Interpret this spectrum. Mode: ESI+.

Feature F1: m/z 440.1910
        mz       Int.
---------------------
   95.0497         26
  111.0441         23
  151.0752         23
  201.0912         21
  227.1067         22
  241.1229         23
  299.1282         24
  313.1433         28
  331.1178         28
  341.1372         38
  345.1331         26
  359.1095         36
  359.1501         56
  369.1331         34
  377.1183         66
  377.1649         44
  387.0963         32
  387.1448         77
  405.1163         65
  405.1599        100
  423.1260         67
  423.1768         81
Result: C21H30NO9+; most likely C21H26O9 as [M+NH4]+. No structure assigned. A better scan would help confirm this. Confidence 0.90. It comes off at 231 s.
Assigned peaks: 95.0497: C6H7O+; 111.0441: C6H7O2+; 151.0752: C9H11O2+; 201.0912: C13H13O2+; 227.1067: C15H15O2+; 241.1229: C16H17O2+; 299.1282: C18H19O4+; 313.1433: C19H21O4+; 331.1178: C18H19O6+; 345.1331: C19H21O6+; 359.1501: C20H23O6+; 369.1331: C21H21O6+; 387.1448: C21H23O7+

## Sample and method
Source given for the study: environmental samples
Instrument: Q Exactive
Preparation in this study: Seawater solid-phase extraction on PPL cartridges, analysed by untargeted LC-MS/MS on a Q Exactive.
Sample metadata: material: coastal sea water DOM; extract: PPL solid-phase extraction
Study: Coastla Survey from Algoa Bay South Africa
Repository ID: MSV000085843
